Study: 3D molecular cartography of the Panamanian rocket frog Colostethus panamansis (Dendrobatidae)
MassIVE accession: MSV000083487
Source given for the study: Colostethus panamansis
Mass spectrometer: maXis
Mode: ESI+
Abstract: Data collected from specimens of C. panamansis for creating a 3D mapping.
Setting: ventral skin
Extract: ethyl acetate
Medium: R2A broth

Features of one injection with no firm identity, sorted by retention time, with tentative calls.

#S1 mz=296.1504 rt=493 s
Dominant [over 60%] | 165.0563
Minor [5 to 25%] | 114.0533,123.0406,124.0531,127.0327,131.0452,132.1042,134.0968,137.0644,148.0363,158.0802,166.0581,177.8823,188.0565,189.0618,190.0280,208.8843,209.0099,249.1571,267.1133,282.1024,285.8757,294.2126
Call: Ion formula C15H22NO5+; adduct and structure open. This scan alone may not settle the call. Confidence 0.90.
Assigned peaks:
  114.0533 C5H8NO2+
  134.0968 C9H12N+
  158.0802 C7H12NO3+
  165.0563 C9H9O3+
  188.0565 C7H10NO5+

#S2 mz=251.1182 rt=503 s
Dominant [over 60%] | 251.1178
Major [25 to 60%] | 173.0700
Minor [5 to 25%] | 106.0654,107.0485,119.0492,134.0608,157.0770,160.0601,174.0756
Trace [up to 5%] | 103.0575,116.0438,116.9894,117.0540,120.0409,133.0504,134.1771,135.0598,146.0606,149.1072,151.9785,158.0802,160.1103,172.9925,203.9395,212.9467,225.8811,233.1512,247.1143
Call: Ion C16H15N2O+, likely [M+H]+ of C16H14N2O; structure open. Confidence 0.79.
Assigned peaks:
  106.0654 C7H8N+
  107.0485 C7H7O+
  119.0492 C8H7O+
  134.0608 C8H8NO+
  146.0606 C9H8NO+
  157.0770 C10H9N2+ loss of C6H6O
  173.0700 C10H9N2O+ loss of C6H6
  251.1178 C16H15N2O+ (precursor)

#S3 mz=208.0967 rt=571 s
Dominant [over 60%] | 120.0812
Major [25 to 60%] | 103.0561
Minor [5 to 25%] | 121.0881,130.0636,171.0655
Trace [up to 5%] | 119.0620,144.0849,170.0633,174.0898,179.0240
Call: Likely N-acetylphenylalanine, CC(=O)NC(Cc1ccccc1)C(=O)O (C11H13NO3, [M+H]+). Class: Carboxylic acids and derivatives. Confidence 0.87.
Ranked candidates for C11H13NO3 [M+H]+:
  N-acetylphenylalanine, CC(=O)NC(Cc1ccccc1)C(=O)O 0.87
  not listed 0.13
Assigned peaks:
  103.0561 C8H7+
  120.0812 C8H10N+ phenylalanine immonium
  130.0636 C9H8N+ loss of C2H6O3
